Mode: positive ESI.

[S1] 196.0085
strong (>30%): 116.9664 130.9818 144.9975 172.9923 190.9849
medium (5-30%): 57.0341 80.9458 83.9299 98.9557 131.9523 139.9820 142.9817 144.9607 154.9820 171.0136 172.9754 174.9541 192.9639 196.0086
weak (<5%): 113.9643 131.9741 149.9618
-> Reads as inorganic or metal-containing ion. (p = 0.80). Observed at 3.6 min.

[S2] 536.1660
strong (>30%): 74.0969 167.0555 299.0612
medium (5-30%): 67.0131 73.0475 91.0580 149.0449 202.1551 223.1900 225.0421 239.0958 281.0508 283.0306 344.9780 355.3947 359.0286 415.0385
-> Reads as siloxane background ion. (p = 0.95). Observed at 3.8 min.

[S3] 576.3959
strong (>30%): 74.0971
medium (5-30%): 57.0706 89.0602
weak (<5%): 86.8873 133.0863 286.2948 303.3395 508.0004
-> By mass alone: 89.0602 C4H9O2+, 74.0971 C4H12N+. No confident formula. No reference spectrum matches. Observed at 3.6 min.

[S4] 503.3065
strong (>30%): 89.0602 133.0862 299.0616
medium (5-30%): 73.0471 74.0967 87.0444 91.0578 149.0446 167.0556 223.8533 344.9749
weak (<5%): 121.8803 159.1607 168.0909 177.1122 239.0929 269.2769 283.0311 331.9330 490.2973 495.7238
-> [M+H]+ of C22H46O12, probably undecaethylene glycol, OCCOCCOCCOCCOCCOCCOCCOCCOCCOCCOCCO. Class: Organooxygen compounds. (p = 0.78). Observed at 3.5 min.
Structure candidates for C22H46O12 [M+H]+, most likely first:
  undecaethylene glycol, OCCOCCOCCOCCOCCOCCOCCOCCOCCOCCOCCO 0.78
  something else 0.22
Peak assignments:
  87.0444 = C4H7O2+
  89.0602 = C4H9O2+
  133.0862 = C6H13O3+
  149.0446 = C5H9O5+
  167.0556 = C5H11O6+
  177.1122 = C8H17O4+
  239.0929 = C12H15O5+

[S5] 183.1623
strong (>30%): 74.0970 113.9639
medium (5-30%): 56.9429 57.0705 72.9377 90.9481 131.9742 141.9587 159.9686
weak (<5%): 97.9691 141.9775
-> By mass alone: 74.0970 C4H12N+. No confident formula. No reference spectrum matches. Observed at 3.6 min.

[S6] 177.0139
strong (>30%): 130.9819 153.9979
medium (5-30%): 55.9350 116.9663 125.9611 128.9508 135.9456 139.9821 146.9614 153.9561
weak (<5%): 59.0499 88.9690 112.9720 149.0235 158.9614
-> Reads as inorganic or metal-containing ion. (p = 0.80). Observed at 3.8 min.

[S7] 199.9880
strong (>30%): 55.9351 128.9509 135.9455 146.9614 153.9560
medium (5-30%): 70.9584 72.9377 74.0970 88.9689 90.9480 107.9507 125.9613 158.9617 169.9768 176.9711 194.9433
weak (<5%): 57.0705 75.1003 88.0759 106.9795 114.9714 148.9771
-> Reads as inorganic or metal-containing ion. (p = 0.80). Observed at 3.7 min.

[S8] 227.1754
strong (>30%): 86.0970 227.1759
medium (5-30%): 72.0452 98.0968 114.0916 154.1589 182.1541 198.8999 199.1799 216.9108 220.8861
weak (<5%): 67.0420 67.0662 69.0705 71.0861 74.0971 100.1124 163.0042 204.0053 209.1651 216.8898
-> [M+H]+ of C12H22N2O2; a weak lead is Cyclo(L-leucyl-leucyl), CC(C)CC1NC(=O)C(CC(C)C)NC1=O or something close to it. Class: Carboxylic acids and derivatives. (p = 0.52). Observed at 4.0 min.
Structure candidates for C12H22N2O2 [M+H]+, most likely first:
  Cyclo(L-leucyl-leucyl), CC(C)CC1NC(=O)C(CC(C)C)NC1=O 0.37
  Cyclo-(Leu-Ile), CCC(C)C1N=C(O)C(CC(C)C)N=C1O 0.04
  something else 0.59
Peak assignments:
  69.0705 = C5H9+
  72.0452 = C3H6NO+
  74.0971 = C4H12N+
  86.0970 = C5H12N+
  98.0968 = C6H12N+
  100.1124 = C6H14N+
  114.0916 = C6H12NO+
  154.1589 = C10H20N+ (loss of C2H3NO2)
  182.1541 = C11H20NO+ (loss of CH3NO)
  227.1759 = precursor

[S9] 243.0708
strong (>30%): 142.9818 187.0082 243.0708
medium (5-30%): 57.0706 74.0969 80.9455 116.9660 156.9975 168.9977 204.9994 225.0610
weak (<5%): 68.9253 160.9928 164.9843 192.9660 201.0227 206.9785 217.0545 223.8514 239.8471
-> Precursor loses C4H8 to 187.0082. No confident formula. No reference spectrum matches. Observed at 3.6 min.

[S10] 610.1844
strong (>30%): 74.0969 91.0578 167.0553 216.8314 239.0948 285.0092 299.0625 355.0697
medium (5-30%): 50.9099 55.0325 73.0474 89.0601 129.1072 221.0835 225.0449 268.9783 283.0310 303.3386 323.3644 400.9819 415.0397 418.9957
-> Reads as siloxane background ion. (p = 0.95). Observed at 3.9 min.

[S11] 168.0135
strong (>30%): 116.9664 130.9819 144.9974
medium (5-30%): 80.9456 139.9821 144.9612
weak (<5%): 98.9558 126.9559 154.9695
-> Reads as inorganic or metal-containing ion. (p = 0.80). Observed at 3.5 min.

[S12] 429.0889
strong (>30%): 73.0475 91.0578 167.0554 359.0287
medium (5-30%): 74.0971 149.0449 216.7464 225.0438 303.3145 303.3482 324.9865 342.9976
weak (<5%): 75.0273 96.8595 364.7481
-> Reads as siloxane background ion. (p = 0.95). Observed at 3.8 min.

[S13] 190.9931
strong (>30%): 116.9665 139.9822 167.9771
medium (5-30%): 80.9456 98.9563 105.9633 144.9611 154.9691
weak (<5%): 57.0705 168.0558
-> Reads as inorganic or metal-containing ion. (p = 0.80). Observed at 3.8 min.

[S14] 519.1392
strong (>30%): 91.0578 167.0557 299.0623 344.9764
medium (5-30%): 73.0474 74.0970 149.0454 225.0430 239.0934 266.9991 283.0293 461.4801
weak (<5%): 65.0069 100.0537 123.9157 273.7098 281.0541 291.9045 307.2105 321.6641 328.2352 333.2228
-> Reads as siloxane background ion. (p = 0.95). Observed at 4.0 min.

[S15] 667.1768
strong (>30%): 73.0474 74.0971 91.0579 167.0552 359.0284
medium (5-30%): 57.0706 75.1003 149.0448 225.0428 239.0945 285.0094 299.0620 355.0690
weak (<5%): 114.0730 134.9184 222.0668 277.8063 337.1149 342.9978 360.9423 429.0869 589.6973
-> Reads as siloxane background ion. (p = 0.95). Observed at 3.4 min.

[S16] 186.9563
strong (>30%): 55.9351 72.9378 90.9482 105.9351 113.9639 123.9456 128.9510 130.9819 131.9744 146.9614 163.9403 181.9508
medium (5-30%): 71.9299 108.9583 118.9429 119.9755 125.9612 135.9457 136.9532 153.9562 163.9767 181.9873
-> Reads as inorganic or metal-containing ion. (p = 0.80). Observed at 3.8 min.

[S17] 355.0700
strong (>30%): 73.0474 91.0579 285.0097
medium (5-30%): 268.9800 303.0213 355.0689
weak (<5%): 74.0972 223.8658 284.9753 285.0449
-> Reads as siloxane background ion. (p = 0.95). Observed at 3.7 min.

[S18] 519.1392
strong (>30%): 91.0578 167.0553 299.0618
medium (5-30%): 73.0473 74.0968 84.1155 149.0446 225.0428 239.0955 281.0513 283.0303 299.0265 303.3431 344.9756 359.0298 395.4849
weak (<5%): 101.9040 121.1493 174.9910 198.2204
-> Reads as siloxane background ion. (p = 0.95). Observed at 3.5 min.

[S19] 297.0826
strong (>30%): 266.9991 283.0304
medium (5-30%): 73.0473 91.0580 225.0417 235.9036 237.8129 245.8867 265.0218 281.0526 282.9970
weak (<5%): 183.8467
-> Probably not a sample metabolite as such: iron adduct ion, FeC10H25O4S+. (p = 0.68). Observed at 4.0 min.

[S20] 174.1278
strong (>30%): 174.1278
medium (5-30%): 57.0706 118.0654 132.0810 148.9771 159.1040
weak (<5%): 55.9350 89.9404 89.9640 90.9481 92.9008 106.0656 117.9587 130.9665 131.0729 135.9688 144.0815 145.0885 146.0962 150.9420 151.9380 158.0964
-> [M+H]+ of C12H15N; a weak lead is 2,2,4-Trimethyl-1,2-dihydroquinoline, CC1=CC(C)(C)Nc2ccccc21 or something close to it. (p = 0.65). Observed at 3.4 min.
Structure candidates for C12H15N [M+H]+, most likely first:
  2,2,4-Trimethyl-1,2-dihydroquinoline, CC1=CC(C)(C)Nc2ccccc21 0.38
  something else 0.62
Peak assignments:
  57.0706 = C4H9+
  106.0656 = C7H8N+ (loss of C5H8)
  118.0654 = C8H8N+ (loss of C4H8)
  132.0810 = C9H10N+ (loss of C3H6)
  144.0815 = C10H10N+ (loss of C2H6)
  145.0885 = C10H11N+•
  146.0962 = C10H12N+ (loss of C2H4)
  158.0964 = C11H12N+ (loss of CH4)
  159.1040 = C11H13N+•
  174.1278 = precursor

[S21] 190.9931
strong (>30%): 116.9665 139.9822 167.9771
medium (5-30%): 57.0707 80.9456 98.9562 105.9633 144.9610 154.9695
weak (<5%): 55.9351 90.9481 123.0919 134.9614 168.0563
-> Reads as inorganic or metal-containing ion. (p = 0.80). Observed at 3.5 min.

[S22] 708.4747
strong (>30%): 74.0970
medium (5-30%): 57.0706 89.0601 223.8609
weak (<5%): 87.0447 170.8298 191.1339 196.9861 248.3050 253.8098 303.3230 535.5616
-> By mass alone: 89.0601 C4H9O2+, 74.0970 C4H12N+, 57.0706 C4H9+. No confident formula. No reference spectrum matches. Observed at 4.0 min.

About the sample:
Acquired on: Q Exactive HF
Run type: blank
Study: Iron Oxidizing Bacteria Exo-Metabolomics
